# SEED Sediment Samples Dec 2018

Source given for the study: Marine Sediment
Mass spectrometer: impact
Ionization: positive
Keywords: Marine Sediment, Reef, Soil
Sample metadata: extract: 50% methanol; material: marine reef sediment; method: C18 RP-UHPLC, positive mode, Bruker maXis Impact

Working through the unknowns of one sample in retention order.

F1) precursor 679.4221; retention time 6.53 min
• 105.033   168 (C7H5O+)
• 134.059   143 (C8H8NO+)
• 137.132   215 (C10H17+)
• 154.158   260
• 258.185   257 (C17H24NO+)
• 405.220   295 (C30H29O+)
• 422.244   235 (C25H32N3O3+)
• 557.383   146 (C35H49N4O2+)
• 558.371   229
• 679.421   999 (C42H55N4O4+ (precursor))
Annotation: Likely formula C42H54N4O4 ([M+H]+, ion C42H55N4O4+).

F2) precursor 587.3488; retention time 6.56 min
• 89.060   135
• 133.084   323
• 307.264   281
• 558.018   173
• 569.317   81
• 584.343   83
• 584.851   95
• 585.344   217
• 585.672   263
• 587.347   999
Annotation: Fragments with one fitting formula: 89.060 C4H9O2+.

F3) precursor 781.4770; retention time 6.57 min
• 89.060   43 (C4H9O2+)
• 133.086   71 (C6H13O3+)
• 177.113   33 (C8H17O4+)
• 245.228   15
• 307.263   205 (C20H35O2+)
• 308.267   61
• 778.464   32
• 778.964   49
• 779.467   20
• 781.473   999 (C42H69O13+ (precursor))
Annotation: Tentative composition C42H69O13+. A better scan would help confirm this.
Structure candidates for C42H68O13 [M+H]+, most likely first: Saikosaponin A, CC1OC(OC2CCC3(C)C(CCC4(C)C3C=CC35OCC6(CCC(C)(C)CC63)C(O)CC45C)C2(C)CO)C(O)C(OC2OC(CO)C(O)C(O)C2O)C1O, p=30%; other, p=70%

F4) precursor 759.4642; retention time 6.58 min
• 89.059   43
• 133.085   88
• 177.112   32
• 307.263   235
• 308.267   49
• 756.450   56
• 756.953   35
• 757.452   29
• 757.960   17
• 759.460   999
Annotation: Fragments with one fitting formula: 133.085 C6H13O3+, 89.059 C4H9O2+.

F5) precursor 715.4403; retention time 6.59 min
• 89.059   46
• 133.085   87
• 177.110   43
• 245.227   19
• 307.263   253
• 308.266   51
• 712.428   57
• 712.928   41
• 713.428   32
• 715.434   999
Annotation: Fragments with one fitting formula: 133.085 C6H13O3+, 89.059 C4H9O2+.

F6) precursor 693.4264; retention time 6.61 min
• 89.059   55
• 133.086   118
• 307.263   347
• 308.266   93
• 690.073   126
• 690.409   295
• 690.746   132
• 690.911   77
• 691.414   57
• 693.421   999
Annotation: Fragments with one fitting formula: 133.086 C6H13O3+, 89.059 C4H9O2+.

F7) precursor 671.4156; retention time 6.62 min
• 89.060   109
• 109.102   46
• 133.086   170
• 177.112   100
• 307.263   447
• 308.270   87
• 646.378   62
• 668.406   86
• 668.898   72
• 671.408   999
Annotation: Fragments with one fitting formula: 133.086 C6H13O3+, 89.060 C4H9O2+.

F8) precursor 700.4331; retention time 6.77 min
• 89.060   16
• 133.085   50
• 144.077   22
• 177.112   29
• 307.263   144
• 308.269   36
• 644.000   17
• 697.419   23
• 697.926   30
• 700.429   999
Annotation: Fragments with one fitting formula: 133.085 C6H13O3+, 89.060 C4H9O2+.

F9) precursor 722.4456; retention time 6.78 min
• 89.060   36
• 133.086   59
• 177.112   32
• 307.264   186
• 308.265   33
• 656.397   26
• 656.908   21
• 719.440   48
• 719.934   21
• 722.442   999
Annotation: Fragments with one fitting formula: 133.086 C6H13O3+, 89.060 C4H9O2+.

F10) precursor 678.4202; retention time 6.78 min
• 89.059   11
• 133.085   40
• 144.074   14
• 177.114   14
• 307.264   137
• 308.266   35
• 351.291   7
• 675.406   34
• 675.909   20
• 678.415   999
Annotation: Fragments with one fitting formula: 133.085 C6H13O3+, 89.059 C4H9O2+.

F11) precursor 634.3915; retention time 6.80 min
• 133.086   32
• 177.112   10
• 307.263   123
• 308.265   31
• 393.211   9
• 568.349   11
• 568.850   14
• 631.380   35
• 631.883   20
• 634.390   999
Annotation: Fragments with one fitting formula: 133.086 C6H13O3+.

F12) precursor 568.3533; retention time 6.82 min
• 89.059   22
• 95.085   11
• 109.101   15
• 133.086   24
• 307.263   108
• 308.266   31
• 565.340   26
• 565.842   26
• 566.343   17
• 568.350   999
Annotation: Fragments with one fitting formula: 133.086 C6H13O3+, 109.101 C8H13+, 95.085 C7H11+, 89.059 C4H9O2+.

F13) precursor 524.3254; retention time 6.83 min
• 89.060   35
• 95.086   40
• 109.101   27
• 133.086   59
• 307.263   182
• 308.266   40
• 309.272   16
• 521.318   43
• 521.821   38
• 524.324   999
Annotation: Fragments with one fitting formula: 133.086 C6H13O3+, 109.101 C8H13+, 95.086 C7H11+, 89.060 C4H9O2+.

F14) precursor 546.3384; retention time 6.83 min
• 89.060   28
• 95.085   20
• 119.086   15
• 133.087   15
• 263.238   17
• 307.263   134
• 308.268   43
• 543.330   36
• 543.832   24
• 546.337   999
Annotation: Fragments with one fitting formula: 95.085 C7H11+, 89.060 C4H9O2+.

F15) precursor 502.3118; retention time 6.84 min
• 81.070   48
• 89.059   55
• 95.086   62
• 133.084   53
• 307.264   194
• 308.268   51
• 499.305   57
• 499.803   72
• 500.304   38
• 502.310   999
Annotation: Fragments with one fitting formula: 89.059 C4H9O2+, 81.070 C6H9+.

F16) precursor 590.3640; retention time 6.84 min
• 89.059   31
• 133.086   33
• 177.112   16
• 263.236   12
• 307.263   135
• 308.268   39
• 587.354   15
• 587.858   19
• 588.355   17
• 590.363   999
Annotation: Fragments with one fitting formula: 133.086 C6H13O3+, 89.059 C4H9O2+.

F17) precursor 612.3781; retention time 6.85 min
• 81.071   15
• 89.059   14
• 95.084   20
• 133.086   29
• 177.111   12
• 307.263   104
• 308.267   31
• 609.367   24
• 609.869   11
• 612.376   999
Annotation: Fragments with one fitting formula: 133.086 C6H13O3+.

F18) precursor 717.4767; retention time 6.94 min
• 227.199   11
• 541.321   12
• 563.337   18 (C34H48N2O3P+)
• 571.334   12 (C37H48O3P+)
• 585.352   10
• 717.476   999 (C44H66N2O4P+ (precursor))
Annotation: Tentative composition C44H66N2O4P+. A better scan would help confirm this.

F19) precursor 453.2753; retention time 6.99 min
• 89.059   62
• 174.072   52
• 196.085   64
• 218.098   40
• 227.200   999 (C14H27O2+)
• 228.204   157
• 450.266   71
• 450.767   67
• 453.274   754
Annotation: [M+H]+ of C27H36N2O4; best candidate, uncertain: Repaglinide, CCOc1cc(CC(=O)NC(CC(C)C)c2ccccc2N2CCCCC2)ccc1C(=O)O. A better scan would help confirm this.
Structure candidates for C27H36N2O4 [M+H]+, most likely first: Repaglinide, CCOc1cc(CC(=O)NC(CC(C)C)c2ccccc2N2CCCCC2)ccc1C(=O)O, p=55%; other, p=45%

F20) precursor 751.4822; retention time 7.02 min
• 227.201   7 (C14H27O2+)
• 228.204   5
• 751.482   999 (C36H72NaO14+ (precursor))
Annotation: [M+Na]+ of C36H72O14; a weak lead is CCCCCCCCCCCC(=O)OCCOCCOCCOCCOCCOCCOCCOCCOCCOCCOCCOCCO or something close to it.
Structure candidates for C36H72O14 [M+Na]+, most likely first: CCCCCCCCCCCC(=O)OCCOCCOCCOCCOCCOCCOCCOCCOCCOCCOCCOCCO, p=58%; other, p=42%

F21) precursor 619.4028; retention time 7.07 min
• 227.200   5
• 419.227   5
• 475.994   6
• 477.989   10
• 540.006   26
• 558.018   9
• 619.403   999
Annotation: Tentative composition C30H60NaO11+. A better scan would help confirm this.

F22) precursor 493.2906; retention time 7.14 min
• 120.966   130
• 171.100   232
• 251.065   999 (C7H17NaO6P+)
• 252.066   66
• 363.189   299
• 364.193   68
• 381.167   177
• 493.290   358 (C22H47NaO8P+ (precursor))
Annotation: Likely formula C22H47O8P ([M+Na]+, ion C22H47NaO8P+).

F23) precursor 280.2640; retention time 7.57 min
• 81.070   698 (C6H9+)
• 83.085   354 (C6H11+)
• 93.070   310 (C7H9+)
• 95.086   999 (C7H11+)
• 105.070   367 (C8H9+)
• 107.085   294 (C8H11+)
• 109.101   693 (C8H13+)
• 119.085   305 (C9H11+)
• 133.101   456 (C10H13+)
• 147.117   382 (C11H15+)
Annotation: A weak lead: FA 18:2 amide, C18H33NO, [M+H]+.

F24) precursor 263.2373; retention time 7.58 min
• 79.055   289 (C6H7+)
• 81.070   805 (C6H9+)
• 91.054   339 (C7H7+)
• 93.070   292 (C7H9+)
• 95.086   999 (C7H11+)
• 109.101   547 (C8H13+)
• 133.102   441
• 147.117   347 (C11H15+)
• 161.132   314 (C12H17+)
• 263.237   314 (C18H31O+ (precursor))
Annotation: The ion is C18H31O+. Likely class: Fatty Acyls.

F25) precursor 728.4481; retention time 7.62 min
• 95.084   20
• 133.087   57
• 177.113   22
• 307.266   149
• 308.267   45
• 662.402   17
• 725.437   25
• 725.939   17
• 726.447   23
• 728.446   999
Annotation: No confident match or formula.

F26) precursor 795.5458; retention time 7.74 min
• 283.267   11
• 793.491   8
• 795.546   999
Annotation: Tentative composition C39H80NaO14+. This ion alone may not settle the call.

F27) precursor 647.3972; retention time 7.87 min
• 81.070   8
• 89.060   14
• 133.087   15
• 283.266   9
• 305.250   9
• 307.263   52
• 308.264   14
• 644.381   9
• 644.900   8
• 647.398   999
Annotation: Fragments with one fitting formula: 89.060 C4H9O2+, 81.070 C6H9+.

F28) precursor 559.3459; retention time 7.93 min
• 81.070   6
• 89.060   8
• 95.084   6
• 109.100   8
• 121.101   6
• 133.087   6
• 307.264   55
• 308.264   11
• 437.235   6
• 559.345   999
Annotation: Fragments with one fitting formula: 121.101 C9H13+, 81.070 C6H9+.

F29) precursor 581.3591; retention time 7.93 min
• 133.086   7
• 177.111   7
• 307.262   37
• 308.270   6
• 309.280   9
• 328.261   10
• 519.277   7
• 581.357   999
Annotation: Fragments with one fitting formula: 133.086 C6H13O3+. Candidate ion formulas, none certain: C34H49N2O6+ (75% of fragment height).

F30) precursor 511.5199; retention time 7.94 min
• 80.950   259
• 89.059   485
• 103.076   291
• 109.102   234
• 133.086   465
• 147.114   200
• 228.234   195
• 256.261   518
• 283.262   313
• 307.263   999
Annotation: Tentative composition C32H67N2O2+. This ion alone may not settle the call. Much of the strong signal is not assigned to this ion.

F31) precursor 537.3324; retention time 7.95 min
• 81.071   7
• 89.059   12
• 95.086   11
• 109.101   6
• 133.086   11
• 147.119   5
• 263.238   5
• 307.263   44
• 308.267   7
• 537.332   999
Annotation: Fragments with one fitting formula: 133.086 C6H13O3+, 109.101 C8H13+, 95.086 C7H11+.

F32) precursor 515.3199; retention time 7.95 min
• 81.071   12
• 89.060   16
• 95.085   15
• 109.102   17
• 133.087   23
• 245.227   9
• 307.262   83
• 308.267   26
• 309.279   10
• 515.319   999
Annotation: Fragments with one fitting formula: 89.060 C4H9O2+.

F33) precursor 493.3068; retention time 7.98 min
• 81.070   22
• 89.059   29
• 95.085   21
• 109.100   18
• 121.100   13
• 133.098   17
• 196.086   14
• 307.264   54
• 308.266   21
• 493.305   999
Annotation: Tentative composition C30H41N2O4+. A better scan would help confirm this.

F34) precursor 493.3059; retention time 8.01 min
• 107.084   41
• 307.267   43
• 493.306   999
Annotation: Tentative composition C30H41N2O4+. A better scan would help confirm this.
